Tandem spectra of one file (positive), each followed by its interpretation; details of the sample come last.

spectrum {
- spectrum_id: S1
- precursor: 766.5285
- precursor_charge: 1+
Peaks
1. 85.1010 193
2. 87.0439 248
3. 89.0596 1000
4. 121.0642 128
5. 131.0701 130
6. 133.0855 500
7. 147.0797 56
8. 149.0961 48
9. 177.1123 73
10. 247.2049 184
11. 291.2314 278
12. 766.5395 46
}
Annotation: [M+NH4]+ of C39H72O13; a weak lead is CCCCCCCCCc1ccc(OCCOCCOCCOCCOCCOCCOCCOCCOCCOCCOCCOCCO)cc1 or something close to it. tR 332 s.
Fragment ions: 291.2314 C19H31O2+; 247.2049 C17H27O+; 177.1123 C8H17O4+; 149.0961 C10H13O+; 147.0797 C10H11O+; 133.0855 C6H13O3+; 131.0701 C6H11O3+; 121.0642 C8H9O+; 89.0596 C4H9O2+; 87.0439 C4H7O2+; 85.1010 C6H13+
Possible structures for C39H72O13 [M+NH4]+ (probability): CCCCCCCCCc1ccc(OCCOCCOCCOCCOCCOCCOCCOCCOCCOCCOCCOCCO)cc1: 0.33; CCCCCCC(C)(C)c1ccc(OCCOCCOCCOCCOCCOCCOCCOCCOCCOCCOCCOCCO)cc1: 0.04; none of these: 0.63

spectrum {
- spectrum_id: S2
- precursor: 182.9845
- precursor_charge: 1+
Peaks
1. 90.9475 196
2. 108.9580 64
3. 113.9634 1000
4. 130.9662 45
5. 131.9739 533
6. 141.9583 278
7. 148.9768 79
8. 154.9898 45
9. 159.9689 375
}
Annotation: Reads as inorganic or metal-containing ion. tR 330 s.

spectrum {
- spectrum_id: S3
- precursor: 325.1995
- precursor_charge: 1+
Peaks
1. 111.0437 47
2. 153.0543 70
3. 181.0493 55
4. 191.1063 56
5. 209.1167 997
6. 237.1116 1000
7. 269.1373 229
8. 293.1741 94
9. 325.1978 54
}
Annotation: Likely formula C18H28O5 ([M+H]+, ion C18H29O5+). tR 294 s.
Fragment ions: 325.1978 precursor; 293.1741 C17H25O4+ (loss of CH4O); 269.1373 C14H21O5+ (loss of C4H8); 237.1116 C13H17O4+ (loss of C5H12O); 209.1167 C12H17O3+; 191.1063 C12H15O2+; 181.0493 C9H9O4+; 153.0543 C8H9O3+; 111.0437 C6H7O2+

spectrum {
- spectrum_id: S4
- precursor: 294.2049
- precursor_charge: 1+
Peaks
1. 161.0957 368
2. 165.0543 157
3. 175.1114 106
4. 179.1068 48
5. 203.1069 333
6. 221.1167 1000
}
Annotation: Ranked ion formulas (unconfirmed): C17H28NO3+, score 0.79. Top candidate: [M+H]+ of C17H27NO3. Under C17H28NO3+: main product ions: 221.1167 C13H17O3+, 179.1068 C11H15O2+, 175.1114 C12H15O+, 165.0543 C9H9O3+, 161.0957 C11H13O+. tR 313 s.

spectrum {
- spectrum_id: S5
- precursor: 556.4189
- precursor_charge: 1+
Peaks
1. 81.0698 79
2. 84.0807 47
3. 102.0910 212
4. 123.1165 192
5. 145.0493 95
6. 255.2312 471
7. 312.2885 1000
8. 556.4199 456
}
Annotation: Likely formula C31H57NO7 ([M+H]+, ion C31H58NO7+). tR 319 s.
Fragment ions: 556.4199 precursor; 312.2885 C19H38NO2+; 255.2312 C16H31O2+; 145.0493 C6H9O4+; 123.1165 C9H15+; 102.0910 C5H12NO+; 84.0807 C5H10N+; 81.0698 C6H9+
Possible structures for C31H57NO7 [M+H]+ (probability): CCCCCCCCCCCCCC(=O)OCCN1C(C)(C)CC(OC(=O)CCC(=O)OCCO)CC1(C)C (in silico): 0.18; none of these: 0.82

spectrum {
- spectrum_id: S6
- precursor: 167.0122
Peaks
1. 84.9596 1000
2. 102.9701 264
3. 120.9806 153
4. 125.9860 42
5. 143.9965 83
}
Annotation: Reads as inorganic or metal-containing ion. tR 341 s.

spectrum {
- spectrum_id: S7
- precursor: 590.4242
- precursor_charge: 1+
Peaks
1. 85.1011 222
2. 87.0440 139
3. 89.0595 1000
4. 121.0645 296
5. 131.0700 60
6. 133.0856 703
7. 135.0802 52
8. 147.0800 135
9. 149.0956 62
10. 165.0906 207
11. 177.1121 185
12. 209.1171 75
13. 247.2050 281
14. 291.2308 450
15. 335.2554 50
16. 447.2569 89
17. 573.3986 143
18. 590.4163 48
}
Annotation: [M+NH4]+ of C31H56O9; a weak lead is CCCCCCCCCc1ccc(OCCOCCOCCOCCOCCOCCOCCOCCO)cc1 or something close to it. Likely class: Phenol ethers. tR 335 s.
Fragment ions: 573.3986 C31H57O9+ (loss of NH3); 447.2569 C22H39O9+; 291.2308 C19H31O2+; 247.2050 C17H27O+; 209.1171 C12H17O3+; 165.0906 C10H13O2+; 149.0956 C10H13O+; 147.0800 C10H11O+; 135.0802 C9H11O+; 131.0700 C6H11O3+; 121.0645 C8H9O+; 87.0440 C4H7O2+; 85.1011 C6H13+
Possible structures for C31H56O9 [M+NH4]+ (probability): CCCCCCCCCc1ccc(OCCOCCOCCOCCOCCOCCOCCOCCO)cc1: 0.30; CCCCCCC(C)(C)c1ccc(OCCOCCOCCOCCOCCOCCOCCOCCO)cc1: 0.20; none of these: 0.50

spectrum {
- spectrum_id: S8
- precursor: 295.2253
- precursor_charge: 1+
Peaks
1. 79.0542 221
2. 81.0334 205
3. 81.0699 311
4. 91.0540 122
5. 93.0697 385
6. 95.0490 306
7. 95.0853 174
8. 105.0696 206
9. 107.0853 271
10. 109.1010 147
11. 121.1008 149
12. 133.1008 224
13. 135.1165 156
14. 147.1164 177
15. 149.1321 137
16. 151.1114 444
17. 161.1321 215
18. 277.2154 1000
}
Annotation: Tentatively the lipid FA 18:3;O (C18H30O3, [M+H]+). tR 321 s.
Fragment ions: 277.2154 C18H29O2+ (loss of H2O); 161.1321 C12H17+; 151.1114 C10H15O+; 149.1321 C11H17+; 147.1164 C11H15+; 135.1165 C10H15+; 133.1008 C10H13+; 121.1008 C9H13+; 109.1010 C8H13+; 107.0853 C8H11+; 105.0696 C8H9+; 95.0853 C7H11+; 95.0490 C6H7O+; 93.0697 C7H9+; 91.0540 C7H7+; 81.0699 C6H9+; 81.0334 C5H5O+; 79.0542 C6H7+

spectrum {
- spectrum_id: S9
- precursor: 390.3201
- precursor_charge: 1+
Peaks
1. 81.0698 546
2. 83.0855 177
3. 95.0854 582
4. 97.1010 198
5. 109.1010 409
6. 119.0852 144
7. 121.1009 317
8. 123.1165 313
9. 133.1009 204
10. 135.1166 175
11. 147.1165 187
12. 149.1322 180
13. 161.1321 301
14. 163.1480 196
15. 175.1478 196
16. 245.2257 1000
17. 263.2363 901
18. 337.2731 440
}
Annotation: Likely the lipid MG 18:1;O (C21H40O5, [M+NH4]+). tR 303 s.
Fragment ions: 337.2731 C21H37O3+ (loss of 2 H2O + NH3); 263.2363 C18H31O+; 245.2257 C18H29+; 175.1478 C13H19+; 163.1480 C12H19+; 161.1321 C12H17+; 149.1322 C11H17+; 147.1165 C11H15+; 135.1166 C10H15+; 133.1009 C10H13+; 123.1165 C9H15+; 121.1009 C9H13+; 119.0852 C9H11+; 109.1010 C8H13+; 97.1010 C7H13+; 95.0854 C7H11+; 83.0855 C6H11+; 81.0698 C6H9+

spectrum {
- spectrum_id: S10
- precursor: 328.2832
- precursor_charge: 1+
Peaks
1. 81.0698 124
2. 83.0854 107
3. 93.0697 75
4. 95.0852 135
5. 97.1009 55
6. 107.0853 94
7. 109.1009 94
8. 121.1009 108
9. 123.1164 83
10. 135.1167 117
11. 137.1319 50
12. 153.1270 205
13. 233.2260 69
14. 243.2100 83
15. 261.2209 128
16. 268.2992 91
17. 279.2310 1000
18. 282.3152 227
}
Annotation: Likely formula C19H34O3 ([M+NH4]+, ion C19H38NO3+). Likely class: Fatty Acyls. tR 336 s.
Fragment ions: 279.2310 C18H31O2+ (loss of CH7NO); 261.2209 C18H29O+ (loss of CH9NO2); 243.2100 C18H27+ (loss of CH11NO3); 233.2260 C17H29+ (loss of C2H9NO3); 153.1270 C10H17O+; 137.1319 C10H17+; 135.1167 C10H15+; 123.1164 C9H15+; 121.1009 C9H13+; 109.1009 C8H13+; 107.0853 C8H11+; 97.1009 C7H13+; 95.0852 C7H11+; 93.0697 C7H9+; 83.0854 C6H11+; 81.0698 C6H9+

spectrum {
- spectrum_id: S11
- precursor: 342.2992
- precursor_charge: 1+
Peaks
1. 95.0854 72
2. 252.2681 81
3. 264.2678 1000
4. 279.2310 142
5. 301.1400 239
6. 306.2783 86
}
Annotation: Likely formula C20H39NO3 ([M+H]+, ion C20H40NO3+). Likely class: Sphingolipids. tR 330 s.
Fragment ions: 306.2783 C20H36NO+ (loss of 2 H2O); 279.2310 C18H31O2+ (loss of C2H9NO); 264.2678 C18H34N+ (loss of C2H6O3); 252.2681 C17H34N+ (loss of C3H6O3); 95.0854 C7H11+

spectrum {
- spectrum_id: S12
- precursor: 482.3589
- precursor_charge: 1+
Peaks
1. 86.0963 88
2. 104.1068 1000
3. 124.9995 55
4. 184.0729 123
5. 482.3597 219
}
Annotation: Likely the lipid LPC O-16:0 (C24H52NO6P, [M+H]+). tR 310 s.
Fragment ions: 482.3597 precursor; 184.0729 C5H15NO4P+; 124.9995 C2H6O4P+; 104.1068 C5H14NO+; 86.0963 C5H12N+

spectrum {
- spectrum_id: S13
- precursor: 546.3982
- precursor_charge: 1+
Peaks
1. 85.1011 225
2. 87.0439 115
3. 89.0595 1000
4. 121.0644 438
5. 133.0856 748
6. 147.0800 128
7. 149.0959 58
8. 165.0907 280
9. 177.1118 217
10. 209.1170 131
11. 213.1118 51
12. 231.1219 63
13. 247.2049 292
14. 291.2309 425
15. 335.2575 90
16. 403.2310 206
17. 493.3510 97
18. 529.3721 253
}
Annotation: [M+NH4]+ of C29H52O8; a weak lead is CCCCCCCCCc1ccc(OCCOCCOCCOCCOCCOCCOCCO)cc1 or something close to it. Likely class: Benzene and substituted derivatives. tR 337 s.
Fragment ions: 529.3721 C29H53O8+ (loss of NH3); 493.3510 C29H49O6+ (loss of 2 H2O + NH3); 403.2310 C20H35O8+; 291.2309 C19H31O2+; 247.2049 C17H27O+; 231.1219 C11H19O5+; 213.1118 C11H17O4+; 209.1170 C12H17O3+; 165.0907 C10H13O2+; 149.0959 C10H13O+; 147.0800 C10H11O+; 121.0644 C8H9O+; 87.0439 C4H7O2+; 85.1011 C6H13+
Possible structures for C29H52O8 [M+NH4]+ (probability): CCCCCCCCCc1ccc(OCCOCCOCCOCCOCCOCCOCCO)cc1: 0.22; CCCCCCC(C)(C)c1ccc(OCCOCCOCCOCCOCCOCCOCCO)cc1: 0.18; none of these: 0.60

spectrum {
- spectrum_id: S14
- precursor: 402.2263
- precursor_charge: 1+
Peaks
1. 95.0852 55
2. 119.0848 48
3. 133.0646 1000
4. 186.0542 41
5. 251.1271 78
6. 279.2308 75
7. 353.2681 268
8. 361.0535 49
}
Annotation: Likely formula C23H28O5 ([M+NH4]+, ion C23H32NO5+). Likely class: Benzene and substituted derivatives. This scan alone may not settle the call. tR 309 s.
Fragment ions: 251.1271 C14H19O4+; 186.0542 C11H8NO2+; 133.0646 C9H9O+; 119.0848 C9H11+; 95.0852 C7H11+
Possible structures for C23H28O5 [M+NH4]+ (probability): C=C(C)C(=O)OCCOc1ccc(C(C)(C)c2ccc(OCCO)cc2)cc1 (in silico): 0.18; none of these: 0.82

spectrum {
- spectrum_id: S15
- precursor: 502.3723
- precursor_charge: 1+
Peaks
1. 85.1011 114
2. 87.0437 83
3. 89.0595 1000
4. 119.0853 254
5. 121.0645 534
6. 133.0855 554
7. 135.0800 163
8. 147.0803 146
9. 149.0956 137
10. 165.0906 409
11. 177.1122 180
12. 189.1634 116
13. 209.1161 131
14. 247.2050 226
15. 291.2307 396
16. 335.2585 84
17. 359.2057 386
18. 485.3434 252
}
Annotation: [M+NH4]+ of C27H48O7; a weak lead is CCCCCCCCCc1ccc(OCCOCCOCCOCCOCCOCCO)cc1 or something close to it. Likely class: Benzene and substituted derivatives. tR 339 s.
Fragment ions: 359.2057 C18H31O7+; 247.2050 C17H27O+; 209.1161 C12H17O3+; 189.1634 C14H21+; 165.0906 C10H13O2+; 149.0956 C10H13O+; 147.0803 C10H11O+; 135.0800 C9H11O+; 121.0645 C8H9O+; 119.0853 C9H11+; 87.0437 C4H7O2+; 85.1011 C6H13+
Possible structures for C27H48O7 [M+NH4]+ (probability): CCCCCCC(C)(C)c1ccc(OCCOCCOCCOCCOCCOCCO)cc1: 0.21; CCCCCCCCCc1ccc(OCCOCCOCCOCCOCCOCCO)cc1: 0.14; none of these: 0.65

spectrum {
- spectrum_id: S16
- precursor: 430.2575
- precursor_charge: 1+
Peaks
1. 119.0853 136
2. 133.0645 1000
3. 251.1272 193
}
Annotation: Best ion formula, uncertain: C25H36NO5+. tR 309 s.
Fragment ions: 251.1272 C14H19O4+; 133.0645 C9H9O+; 119.0853 C9H11+

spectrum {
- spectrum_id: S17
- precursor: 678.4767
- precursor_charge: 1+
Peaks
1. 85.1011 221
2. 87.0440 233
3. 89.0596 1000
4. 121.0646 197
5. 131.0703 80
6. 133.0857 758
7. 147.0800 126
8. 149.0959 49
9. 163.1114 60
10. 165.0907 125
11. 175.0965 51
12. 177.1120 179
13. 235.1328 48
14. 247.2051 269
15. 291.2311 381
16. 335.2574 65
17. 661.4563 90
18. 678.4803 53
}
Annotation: [M+NH4]+ of C35H64O11; a weak lead is CCCCCCCCCc1ccc(OCCOCCOCCOCCOCCOCCOCCOCCOCCOCCO)cc1 or something close to it. Likely class: Phenol ethers. tR 333 s.
Fragment ions: 678.4803 precursor; 335.2574 C21H35O3+; 291.2311 C19H31O2+; 247.2051 C17H27O+; 235.1328 C14H19O3+; 177.1120 C8H17O4+; 175.0965 C8H15O4+; 165.0907 C10H13O2+; 163.1114 C11H15O+; 149.0959 C10H13O+; 147.0800 C10H11O+; 133.0857 C6H13O3+; 131.0703 C6H11O3+; 121.0646 C8H9O+; 89.0596 C4H9O2+; 87.0440 C4H7O2+; 85.1011 C6H13+
Possible structures for C35H64O11 [M+NH4]+ (probability): CCCCCCCCCc1ccc(OCCOCCOCCOCCOCCOCCOCCOCCOCCOCCO)cc1: 0.18; CCCCCCC(C)(C)c1ccc(OCCOCCOCCOCCOCCOCCOCCOCCOCCOCCO)cc1: 0.14; CC(C)CC(C)CC(C)c1ccc(OCCOCCOCCOCCOCCOCCOCCOCCOCCOCCO)cc1: 0.06; none of these: 0.62

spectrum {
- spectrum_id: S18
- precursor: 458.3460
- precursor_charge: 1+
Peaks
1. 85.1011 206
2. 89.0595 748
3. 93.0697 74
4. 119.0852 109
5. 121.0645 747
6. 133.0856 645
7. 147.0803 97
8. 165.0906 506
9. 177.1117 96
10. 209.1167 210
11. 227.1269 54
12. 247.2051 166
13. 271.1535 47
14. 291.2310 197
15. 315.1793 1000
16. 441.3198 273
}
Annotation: [M+NH4]+ of C25H44O6; a weak lead is CCCCCCCCCc1ccc(OCCOCCOCCOCCOCCO)cc1 or something close to it. Likely class: Benzene and substituted derivatives. tR 338 s.
Fragment ions: 441.3198 C25H45O6+ (loss of NH3); 315.1793 C16H27O6+; 271.1535 C14H23O5+; 247.2051 C17H27O+; 227.1269 C12H19O4+; 209.1167 C12H17O3+; 165.0906 C10H13O2+; 147.0803 C10H11O+; 121.0645 C8H9O+; 119.0852 C9H11+; 93.0697 C7H9+; 85.1011 C6H13+
Possible structures for C25H44O6 [M+NH4]+ (probability): CCCCCCC(C)(C)c1ccc(OCCOCCOCCOCCOCCO)cc1: 0.28; CCCCCCCCCc1ccc(OCCOCCOCCOCCOCCO)cc1: 0.14; none of these: 0.58

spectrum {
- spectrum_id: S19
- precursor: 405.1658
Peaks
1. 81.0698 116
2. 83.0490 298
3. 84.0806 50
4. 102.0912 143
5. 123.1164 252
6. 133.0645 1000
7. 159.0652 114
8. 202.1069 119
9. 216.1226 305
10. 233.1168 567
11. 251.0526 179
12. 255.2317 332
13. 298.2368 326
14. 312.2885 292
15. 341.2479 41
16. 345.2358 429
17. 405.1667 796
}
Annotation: Best ion formula, uncertain: C23H26NaO5+. This scan alone may not settle the call. tR 337 s.
Fragment ions: 405.1667 precursor; 233.1168 C14H17O3+; 159.0652 C7H11O4+; 133.0645 C9H9O+; 123.1164 C9H15+; 83.0490 C5H7O+; 81.0698 C6H9+
Possible structures for C23H26O5 [M+Na]+ (probability): COc1ccc(C2CC(=O)c3c(OC)cc(OC)c(CC=C(C)C)c3O2)cc1: 0.13; none of these: 0.87

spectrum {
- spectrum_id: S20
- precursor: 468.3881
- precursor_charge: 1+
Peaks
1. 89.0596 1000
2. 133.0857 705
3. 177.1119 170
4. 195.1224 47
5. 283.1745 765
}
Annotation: Likely formula C24H50O7 ([M+NH4]+, ion C24H54NO7+). Likely class: Organooxygen compounds. tR 343 s.
Fragment ions: 283.1745 C12H27O7+; 195.1224 C8H19O5+
Possible structures for C24H50O7 [M+NH4]+ (probability): Hexaethylene glycol monododecyl ether, CCCCCCCCCCCCOCCOCCOCCOCCOCCOCCO: 0.38; CCCCCCCCCCC(C)OCCOCCOCCOCCOCCOCCO (in silico): 0.05; none of these: 0.57

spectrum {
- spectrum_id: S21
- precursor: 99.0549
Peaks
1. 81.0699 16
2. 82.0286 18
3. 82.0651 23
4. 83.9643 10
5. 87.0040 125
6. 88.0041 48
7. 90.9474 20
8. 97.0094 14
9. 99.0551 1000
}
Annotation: Likely formula C4H6N2O ([M+H]+, ion C4H7N2O+). tR 300 s.

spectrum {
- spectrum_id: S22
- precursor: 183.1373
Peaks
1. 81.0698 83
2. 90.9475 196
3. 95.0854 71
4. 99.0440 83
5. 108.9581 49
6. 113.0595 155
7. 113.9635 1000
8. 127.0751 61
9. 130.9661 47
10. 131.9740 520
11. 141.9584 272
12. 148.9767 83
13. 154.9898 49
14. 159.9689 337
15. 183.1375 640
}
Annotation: Likely formula C11H18O2 ([M+H]+, ion C11H19O2+). Some main peaks are unassigned, so the spectrum may be mixed. tR 334 s.

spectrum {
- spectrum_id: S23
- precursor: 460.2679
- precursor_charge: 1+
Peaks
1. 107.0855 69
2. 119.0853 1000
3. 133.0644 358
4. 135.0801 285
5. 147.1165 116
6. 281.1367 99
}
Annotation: Likely formula C26H34O6 ([M+NH4]+, ion C26H38NO6+). This scan alone may not settle the call. tR 294 s.
Fragment ions: 281.1367 C15H21O5+; 147.1165 C11H15+; 135.0801 C9H11O+; 133.0644 C9H9O+; 119.0853 C9H11+; 107.0855 C8H11+

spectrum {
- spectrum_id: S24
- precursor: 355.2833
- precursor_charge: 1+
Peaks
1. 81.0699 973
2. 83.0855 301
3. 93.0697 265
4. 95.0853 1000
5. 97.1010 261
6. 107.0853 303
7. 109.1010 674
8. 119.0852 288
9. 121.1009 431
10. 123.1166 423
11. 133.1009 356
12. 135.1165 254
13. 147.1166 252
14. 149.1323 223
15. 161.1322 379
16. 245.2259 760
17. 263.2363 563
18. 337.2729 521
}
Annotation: Likely formula C21H38O4 ([M+H]+, ion C21H39O4+). tR 300 s.
Fragment ions: 337.2729 C21H37O3+ (loss of H2O); 263.2363 C18H31O+ (loss of C3H8O3); 245.2259 C18H29+; 161.1322 C12H17+; 149.1323 C11H17+; 147.1166 C11H15+; 135.1165 C10H15+; 133.1009 C10H13+; 123.1166 C9H15+; 121.1009 C9H13+; 119.0852 C9H11+; 109.1010 C8H13+; 107.0853 C8H11+; 97.1010 C7H13+; 95.0853 C7H11+; 93.0697 C7H9+; 83.0855 C6H11+; 81.0699 C6H9+

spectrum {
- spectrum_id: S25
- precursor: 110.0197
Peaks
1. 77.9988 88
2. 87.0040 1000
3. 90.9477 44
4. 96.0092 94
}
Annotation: Reads as magnesium adduct ion (MgC2H4N3O+). tR 326 s.

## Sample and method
Source: Homo sapiens
Acquired on: Q Exactive
Study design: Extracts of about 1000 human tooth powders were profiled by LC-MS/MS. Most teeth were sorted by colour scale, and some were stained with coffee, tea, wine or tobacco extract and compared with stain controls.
Material: tooth powder
Method: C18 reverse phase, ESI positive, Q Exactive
Extract: methanol-water (1:1)
Clinical group: no disease reported
Data set: phase2 1000 teeth
Keywords: Teeth, Stains
Accession: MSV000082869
